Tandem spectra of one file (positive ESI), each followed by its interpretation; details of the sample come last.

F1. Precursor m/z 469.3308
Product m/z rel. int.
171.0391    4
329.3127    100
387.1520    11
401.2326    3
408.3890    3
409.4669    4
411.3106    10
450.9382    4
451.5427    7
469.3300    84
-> Best ion formula, uncertain: C28H46NaO4+. This scan alone may not settle the call. Much of the strong signal is not assigned to this ion. Eluted at 29.6 min.

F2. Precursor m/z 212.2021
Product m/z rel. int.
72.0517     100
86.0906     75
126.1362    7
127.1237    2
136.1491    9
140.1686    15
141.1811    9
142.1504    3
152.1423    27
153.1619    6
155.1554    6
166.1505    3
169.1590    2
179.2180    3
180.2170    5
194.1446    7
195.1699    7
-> Best ion formula, uncertain: C13H26NO+. This scan alone may not settle the call. Much of the strong signal is not assigned to this ion. Eluted at 29.4 min.

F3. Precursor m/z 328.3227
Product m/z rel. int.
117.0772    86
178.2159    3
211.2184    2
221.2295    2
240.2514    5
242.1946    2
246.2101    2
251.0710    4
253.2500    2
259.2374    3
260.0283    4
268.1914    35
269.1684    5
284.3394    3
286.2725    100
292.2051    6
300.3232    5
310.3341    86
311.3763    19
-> Best ion formula, uncertain: C20H42NO2+. Eluted at 29.6 min.

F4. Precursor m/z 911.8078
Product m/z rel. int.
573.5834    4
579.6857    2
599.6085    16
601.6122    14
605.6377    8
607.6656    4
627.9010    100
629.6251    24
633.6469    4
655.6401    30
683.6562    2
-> The ion is C57H108NaO6+. This scan alone may not settle the call. Eluted at 29.2 min.

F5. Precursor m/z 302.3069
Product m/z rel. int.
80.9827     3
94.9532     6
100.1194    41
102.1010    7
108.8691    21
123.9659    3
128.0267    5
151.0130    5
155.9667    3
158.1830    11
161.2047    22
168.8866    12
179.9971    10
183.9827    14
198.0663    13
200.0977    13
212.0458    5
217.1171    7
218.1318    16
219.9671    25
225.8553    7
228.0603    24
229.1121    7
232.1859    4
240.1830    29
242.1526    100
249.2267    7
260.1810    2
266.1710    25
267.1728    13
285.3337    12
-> Best ion formula, uncertain: C18H40NO2+. Much of the strong signal is not assigned to this ion. Eluted at 29.4 min.

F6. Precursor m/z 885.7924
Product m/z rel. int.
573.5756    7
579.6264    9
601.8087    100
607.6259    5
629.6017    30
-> The ion is C55H106NaO6+. This scan alone may not settle the call. Much of the strong signal is not assigned to this ion. Eluted at 29.2 min.

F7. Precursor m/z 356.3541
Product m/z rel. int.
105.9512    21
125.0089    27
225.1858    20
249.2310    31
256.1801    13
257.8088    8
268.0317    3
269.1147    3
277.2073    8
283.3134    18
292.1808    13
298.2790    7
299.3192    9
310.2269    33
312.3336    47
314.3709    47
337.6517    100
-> Best ion formula, uncertain: C22H46NO2+. Much of the strong signal is not assigned to this ion. Eluted at 29.5 min.

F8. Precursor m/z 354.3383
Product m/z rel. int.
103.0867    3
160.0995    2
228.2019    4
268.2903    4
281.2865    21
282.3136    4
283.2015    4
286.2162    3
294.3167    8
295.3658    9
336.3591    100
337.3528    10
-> Best ion formula, uncertain: C22H44NO2+. Much of the strong signal is not assigned to this ion. Eluted at 29.6 min.

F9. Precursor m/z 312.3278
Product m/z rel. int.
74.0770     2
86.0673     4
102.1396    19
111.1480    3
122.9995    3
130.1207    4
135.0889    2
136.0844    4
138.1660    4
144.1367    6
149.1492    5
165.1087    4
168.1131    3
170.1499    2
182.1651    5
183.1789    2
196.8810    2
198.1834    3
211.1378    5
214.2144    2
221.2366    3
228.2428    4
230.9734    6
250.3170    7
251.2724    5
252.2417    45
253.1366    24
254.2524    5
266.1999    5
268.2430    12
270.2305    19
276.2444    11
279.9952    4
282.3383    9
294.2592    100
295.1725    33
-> The ion is C20H42NO+. This scan alone may not settle the call. Much of the strong signal is not assigned to this ion. Eluted at 29.3 min.

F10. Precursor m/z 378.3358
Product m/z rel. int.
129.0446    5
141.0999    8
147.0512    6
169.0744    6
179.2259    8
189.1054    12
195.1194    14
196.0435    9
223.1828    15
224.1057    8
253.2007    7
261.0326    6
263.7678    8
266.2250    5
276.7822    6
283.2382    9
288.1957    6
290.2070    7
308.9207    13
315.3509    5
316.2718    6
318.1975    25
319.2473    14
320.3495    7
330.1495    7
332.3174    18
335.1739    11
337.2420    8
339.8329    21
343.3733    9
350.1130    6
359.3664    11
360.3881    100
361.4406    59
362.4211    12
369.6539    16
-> Best ion formula, uncertain: C22H45NNaO2+. Another ion of the same compound would help confirm this. Much of the strong signal is not assigned to this ion. Eluted at 29.3 min.

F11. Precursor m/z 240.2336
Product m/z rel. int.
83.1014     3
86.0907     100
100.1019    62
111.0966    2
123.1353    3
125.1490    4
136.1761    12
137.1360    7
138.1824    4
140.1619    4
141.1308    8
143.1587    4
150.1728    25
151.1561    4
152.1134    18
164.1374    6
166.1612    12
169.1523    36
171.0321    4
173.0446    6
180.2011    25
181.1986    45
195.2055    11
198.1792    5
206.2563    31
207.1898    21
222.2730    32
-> Best ion formula, uncertain: C15H30NO+. This scan alone may not settle the call. Much of the strong signal is not assigned to this ion. Eluted at 29.4 min.

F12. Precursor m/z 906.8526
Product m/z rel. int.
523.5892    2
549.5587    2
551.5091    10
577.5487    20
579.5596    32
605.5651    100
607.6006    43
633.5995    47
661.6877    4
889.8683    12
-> Best ion formula, uncertain: C57H112NO6+. Eluted at 29.1 min.

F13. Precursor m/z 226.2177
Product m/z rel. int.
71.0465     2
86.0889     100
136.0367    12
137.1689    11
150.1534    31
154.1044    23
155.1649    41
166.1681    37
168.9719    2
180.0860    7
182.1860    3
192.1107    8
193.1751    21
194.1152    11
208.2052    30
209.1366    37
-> Best ion formula, uncertain: C14H28NO+. This scan alone may not settle the call. Much of the strong signal is not assigned to this ion. Eluted at 29.5 min.

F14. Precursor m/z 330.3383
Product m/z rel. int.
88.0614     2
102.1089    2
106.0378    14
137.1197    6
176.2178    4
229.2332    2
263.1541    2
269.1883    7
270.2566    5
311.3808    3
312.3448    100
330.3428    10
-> Best ion formula, uncertain: C20H44NO2+. Much of the strong signal is not assigned to this ion. Eluted at 29.3 min.

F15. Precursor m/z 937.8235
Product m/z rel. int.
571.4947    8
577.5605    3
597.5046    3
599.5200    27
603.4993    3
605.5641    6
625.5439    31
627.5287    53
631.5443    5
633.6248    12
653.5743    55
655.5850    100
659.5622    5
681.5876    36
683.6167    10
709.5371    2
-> The ion is C59H110NaO6+. This scan alone may not settle the call. Eluted at 29.2 min.

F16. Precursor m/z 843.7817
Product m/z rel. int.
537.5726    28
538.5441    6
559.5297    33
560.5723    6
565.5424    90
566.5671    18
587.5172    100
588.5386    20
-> Best ion formula, uncertain: C53H104NaO5+. Another ion of the same compound would help confirm this. Eluted at 29.5 min.

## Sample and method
Organism or sample type: Homo sapiens
MS platform: LTQ Orbitrap Velos
Treatment: viral protein NSP9 plasmid
Material: cells
Strain: HEK293T
Time: 48 h
Title: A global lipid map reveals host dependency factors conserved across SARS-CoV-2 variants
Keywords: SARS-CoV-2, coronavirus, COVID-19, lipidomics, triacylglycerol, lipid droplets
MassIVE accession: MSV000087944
